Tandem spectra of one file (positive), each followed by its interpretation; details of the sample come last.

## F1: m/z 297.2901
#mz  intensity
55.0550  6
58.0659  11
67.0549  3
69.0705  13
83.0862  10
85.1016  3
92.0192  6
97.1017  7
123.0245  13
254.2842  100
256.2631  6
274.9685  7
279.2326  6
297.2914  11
[M+H]+ of C18H36N2O; a weak lead is [(Z)-heptadec-8-enyl]urea, CCCCCCCCC=CCCCCCCCNC(N)=O or something close to it. (p = 0.53). RT = 6.2 min.
Possible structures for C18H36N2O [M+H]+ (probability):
0.53 [(Z)-heptadec-8-enyl]urea, CCCCCCCCC=CCCCCCCCNC(N)=O
0.47 other
Peak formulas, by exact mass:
55.0550 C4H7+
58.0659 C3H8N+
69.0705 C5H9+
83.0862 C6H11+
97.1017 C7H13+
254.2842 C17H36N+ loss of HNCO
297.2914 C18H37N2O+ precursor

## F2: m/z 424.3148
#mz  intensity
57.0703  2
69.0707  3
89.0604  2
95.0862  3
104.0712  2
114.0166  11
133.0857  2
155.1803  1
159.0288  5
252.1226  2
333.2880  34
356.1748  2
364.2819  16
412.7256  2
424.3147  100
Low-mass fragments fit 104.0712 C4H10NO2+, 95.0862 C7H11+, 89.0604 C4H9O2+. No confident formula. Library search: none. RT = 5.9 min

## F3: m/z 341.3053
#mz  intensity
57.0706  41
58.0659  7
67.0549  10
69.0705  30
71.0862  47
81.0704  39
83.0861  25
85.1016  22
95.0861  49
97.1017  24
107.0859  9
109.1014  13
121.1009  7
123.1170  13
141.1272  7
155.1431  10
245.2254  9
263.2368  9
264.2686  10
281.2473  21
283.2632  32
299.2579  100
C21H41O3+; most likely C21H40O3 as [M+H]+. No structure assigned. (p = 0.89). RT = 6.0 min.
Peak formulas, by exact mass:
57.0706 C4H9+
67.0549 C5H7+
69.0705 C5H9+
71.0862 C5H11+
81.0704 C6H9+
83.0861 C6H11+
85.1016 C6H13+
95.0861 C7H11+
97.1017 C7H13+
107.0859 C8H11+
109.1014 C8H13+
121.1009 C9H13+
123.1170 C9H15+
141.1272 C9H17O+
155.1431 C10H19O+

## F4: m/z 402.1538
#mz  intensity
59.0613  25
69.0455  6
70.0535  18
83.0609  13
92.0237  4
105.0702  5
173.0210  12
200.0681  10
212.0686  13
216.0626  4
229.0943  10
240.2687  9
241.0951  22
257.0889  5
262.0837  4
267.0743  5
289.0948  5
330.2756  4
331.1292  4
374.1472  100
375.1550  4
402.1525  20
Low-mass fragments fit 105.0702 C8H9+, 83.0609 C4H7N2+, 69.0455 C3H5N2+. No confident formula. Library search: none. RT = 6.0 min

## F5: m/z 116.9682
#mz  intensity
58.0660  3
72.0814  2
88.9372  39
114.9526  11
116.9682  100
Reads as inorganic or metal-containing ion. (p = 0.80). RT = 6.1 min

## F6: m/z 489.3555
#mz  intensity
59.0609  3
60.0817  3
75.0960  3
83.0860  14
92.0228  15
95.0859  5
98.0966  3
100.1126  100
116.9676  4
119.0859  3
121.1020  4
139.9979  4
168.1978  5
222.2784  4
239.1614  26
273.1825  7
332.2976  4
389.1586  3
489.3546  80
Ion formula probably C28H50NaO5+. This ion alone may not settle the call. RT = 5.9 min

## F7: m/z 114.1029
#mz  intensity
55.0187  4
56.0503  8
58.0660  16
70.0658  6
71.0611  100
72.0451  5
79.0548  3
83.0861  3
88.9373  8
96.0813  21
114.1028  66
C5H12N3+; most likely C5H11N3 as [M+H]+. No structure assigned. (p = 0.73). RT = 6.1 min.
Peak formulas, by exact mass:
56.0503 C3H6N+ loss of C2H6N2
58.0660 C3H8N+ loss of C2H4N2
70.0658 C4H8N+ loss of CH4N2
71.0611 C3H7N2+ loss of C2H5N
114.1028 C5H12N3+ precursor

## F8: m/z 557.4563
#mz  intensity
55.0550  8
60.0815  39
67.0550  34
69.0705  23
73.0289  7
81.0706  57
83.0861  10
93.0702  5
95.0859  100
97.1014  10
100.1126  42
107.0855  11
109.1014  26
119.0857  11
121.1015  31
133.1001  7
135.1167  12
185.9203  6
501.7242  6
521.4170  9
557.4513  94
Low-mass fragments fit 121.1015 C9H13+, 119.0857 C9H11+, 109.1014 C8H13+, 107.0855 C8H11+, 100.1126 C6H14N+, 97.1014 C7H13+, 95.0859 C7H11+, 93.0702 C7H9+, 83.0861 C6H11+, 81.0706 C6H9+, 73.0289 C3H5O2+, 69.0705 C5H9+, 67.0550 C5H7+, 60.0815 C3H10N+. No confident formula. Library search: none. RT = 6.1 min

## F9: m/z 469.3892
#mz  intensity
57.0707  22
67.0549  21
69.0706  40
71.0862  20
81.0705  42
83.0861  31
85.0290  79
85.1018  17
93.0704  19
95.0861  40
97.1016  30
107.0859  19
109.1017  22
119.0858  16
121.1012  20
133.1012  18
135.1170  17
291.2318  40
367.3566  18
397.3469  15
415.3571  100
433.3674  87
Ion formula probably C28H53O5+. A better scan would help confirm this. (p = 0.72). RT = 6.2 min.
Peak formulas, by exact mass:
57.0707 C4H9+
67.0549 C5H7+
69.0706 C5H9+
71.0862 C5H11+
81.0705 C6H9+
83.0861 C6H11+
85.0290 C4H5O2+
85.1018 C6H13+
93.0704 C7H9+
95.0861 C7H11+
97.1016 C7H13+
107.0859 C8H11+
109.1017 C8H13+
119.0858 C9H11+
121.1012 C9H13+
133.1012 C10H13+
135.1170 C10H15+
397.3469 C28H45O+ loss of H8O4
415.3571 C28H47O2+ loss of 3 H2O

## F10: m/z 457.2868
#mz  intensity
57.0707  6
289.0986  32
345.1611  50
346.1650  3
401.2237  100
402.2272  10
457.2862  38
C28H42O3P+; most likely C28H41O3P as [M+H]+. No structure assigned. RT = 6.0 min

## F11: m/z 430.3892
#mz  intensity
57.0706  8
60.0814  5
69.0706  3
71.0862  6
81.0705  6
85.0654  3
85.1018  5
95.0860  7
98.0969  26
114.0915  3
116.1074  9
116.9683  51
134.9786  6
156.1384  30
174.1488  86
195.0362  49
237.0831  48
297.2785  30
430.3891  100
C25H52NO4+; most likely C25H51NO4 as [M+H]+. No structure assigned. RT = 6.2 min

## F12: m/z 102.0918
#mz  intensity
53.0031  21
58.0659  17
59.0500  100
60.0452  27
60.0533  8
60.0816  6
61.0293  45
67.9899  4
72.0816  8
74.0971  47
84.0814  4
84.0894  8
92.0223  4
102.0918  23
Ion formula probably C5H12NO+. May be an in-source fragment. (p = 0.90). RT = 6.2 min.
Peak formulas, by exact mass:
58.0659 C3H8N+ loss of C2H4O
59.0500 C3H7O+ loss of C2H5N
60.0452 C2H6NO+ loss of C3H6
60.0816 C3H10N+ loss of C2H2O
72.0816 C4H10N+ loss of CH2O
74.0971 C4H12N+ loss of CO
84.0814 C5H10N+ loss of H2O
102.0918 C5H12NO+ precursor

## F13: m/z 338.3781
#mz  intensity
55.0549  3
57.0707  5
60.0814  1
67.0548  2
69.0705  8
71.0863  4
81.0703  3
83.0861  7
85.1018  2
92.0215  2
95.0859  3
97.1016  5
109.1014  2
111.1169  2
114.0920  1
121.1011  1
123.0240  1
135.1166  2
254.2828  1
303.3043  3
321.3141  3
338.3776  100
C23H48N+; most likely C23H47N as [M+H]+. No structure assigned. (p = 0.83). RT = 6.1 min.
Possible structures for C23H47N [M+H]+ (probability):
0.30 tricos-14-en-1-amine, CCCCCCCCC=CCCCCCCCCCCCCCN
0.04 2-heptadecyl-6-methylpiperidine, CCCCCCCCCCCCCCCCCC1CCCC(C)N1
0.66 other
Peak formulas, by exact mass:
55.0549 C4H7+
57.0707 C4H9+
60.0814 C3H10N+
67.0548 C5H7+
69.0705 C5H9+
71.0863 C5H11+
81.0703 C6H9+
83.0861 C6H11+
85.1018 C6H13+
95.0859 C7H11+
97.1016 C7H13+
109.1014 C8H13+
111.1169 C8H15+
338.3776 C23H48N+ precursor

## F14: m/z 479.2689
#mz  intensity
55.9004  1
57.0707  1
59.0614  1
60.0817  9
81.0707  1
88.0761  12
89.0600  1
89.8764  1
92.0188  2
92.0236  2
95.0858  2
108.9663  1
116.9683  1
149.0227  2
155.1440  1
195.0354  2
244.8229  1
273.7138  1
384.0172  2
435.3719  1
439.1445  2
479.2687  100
Ion formula probably C28H41NaO3P+. This ion alone may not settle the call. RT = 6.1 min

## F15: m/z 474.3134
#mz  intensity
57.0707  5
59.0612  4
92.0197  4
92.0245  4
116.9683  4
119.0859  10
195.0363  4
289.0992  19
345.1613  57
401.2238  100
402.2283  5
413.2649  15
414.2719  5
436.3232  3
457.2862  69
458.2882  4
Ion formula probably C28H45NO3P+. This ion alone may not settle the call. RT = 6.0 min

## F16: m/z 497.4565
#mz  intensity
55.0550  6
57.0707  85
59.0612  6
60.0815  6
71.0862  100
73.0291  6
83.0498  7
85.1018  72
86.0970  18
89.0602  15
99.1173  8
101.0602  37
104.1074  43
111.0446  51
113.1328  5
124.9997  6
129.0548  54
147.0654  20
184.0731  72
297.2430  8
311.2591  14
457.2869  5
Low-mass fragments fit 129.0548 C6H9O3+, 113.1328 C8H17+, 111.0446 C6H7O2+, 104.1074 C5H14NO+, 101.0602 C5H9O2+, 99.1173 C7H15+, 89.0602 C4H9O2+, 86.0970 C5H12N+, 85.1018 C6H13+, 83.0498 C5H7O+, 73.0291 C3H5O2+, 71.0862 C5H11+, 60.0815 C3H10N+. No confident formula. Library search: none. RT = 6.1 min

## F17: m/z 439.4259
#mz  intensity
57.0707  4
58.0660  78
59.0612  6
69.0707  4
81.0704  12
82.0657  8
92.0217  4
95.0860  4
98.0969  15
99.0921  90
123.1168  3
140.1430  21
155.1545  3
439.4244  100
Low-mass fragments fit 99.0921 C5H11N2+, 98.0969 C6H12N+, 82.0657 C5H8N+, 81.0704 C6H9+. No confident formula. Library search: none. RT = 5.9 min

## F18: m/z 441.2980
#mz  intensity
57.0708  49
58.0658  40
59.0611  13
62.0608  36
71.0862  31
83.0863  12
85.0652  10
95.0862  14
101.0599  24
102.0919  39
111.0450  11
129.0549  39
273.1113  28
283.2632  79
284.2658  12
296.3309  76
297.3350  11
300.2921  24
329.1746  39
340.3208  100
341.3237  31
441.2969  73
Composition C26H42NaO4+; not identified further. This ion alone may not settle the call. RT = 6.2 min

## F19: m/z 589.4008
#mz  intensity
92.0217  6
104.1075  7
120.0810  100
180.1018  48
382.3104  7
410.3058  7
Low-mass fragments fit 120.0810 C8H10N+, 104.1075 C5H14NO+. No confident formula. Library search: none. RT = 6.2 min

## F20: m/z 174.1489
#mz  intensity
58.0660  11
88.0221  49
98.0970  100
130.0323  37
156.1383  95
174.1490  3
Composition C9H20NO2+; not identified further. (p = 1.00). RT = 6.1 min.
Possible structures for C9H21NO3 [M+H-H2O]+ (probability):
0.30 Triisopropanolamine, CC(O)CN(CC(C)O)CC(C)O
0.70 other
Peak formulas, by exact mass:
58.0660 C3H8N+
98.0970 C6H12N+ loss of C3H8O2
156.1383 C9H18NO+ loss of H2O
174.1490 C9H20NO2+ precursor

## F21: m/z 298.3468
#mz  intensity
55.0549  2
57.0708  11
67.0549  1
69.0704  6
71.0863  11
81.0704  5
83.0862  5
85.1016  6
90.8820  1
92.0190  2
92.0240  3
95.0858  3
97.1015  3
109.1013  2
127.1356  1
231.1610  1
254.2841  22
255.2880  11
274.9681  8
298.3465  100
Composition C20H44N+; not identified further. RT = 6.0 min

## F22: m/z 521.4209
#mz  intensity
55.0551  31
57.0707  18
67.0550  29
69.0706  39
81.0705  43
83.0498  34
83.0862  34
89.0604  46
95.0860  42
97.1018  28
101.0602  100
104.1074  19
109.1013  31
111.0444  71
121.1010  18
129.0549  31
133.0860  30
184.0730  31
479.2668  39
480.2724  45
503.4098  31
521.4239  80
Low-mass fragments fit 133.0860 C6H13O3+, 129.0549 C6H9O3+, 111.0444 C6H7O2+, 109.1013 C8H13+, 104.1074 C5H14NO+, 101.0602 C5H9O2+, 97.1018 C7H13+, 95.0860 C7H11+, 89.0604 C4H9O2+, 83.0862 C6H11+, 83.0498 C5H7O+, 81.0705 C6H9+, 69.0706 C5H9+, 67.0550 C5H7+. No confident formula. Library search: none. RT = 6.0 min

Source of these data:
Sample origin: Homo sapiens
MS platform: Q-Exactive MS
Study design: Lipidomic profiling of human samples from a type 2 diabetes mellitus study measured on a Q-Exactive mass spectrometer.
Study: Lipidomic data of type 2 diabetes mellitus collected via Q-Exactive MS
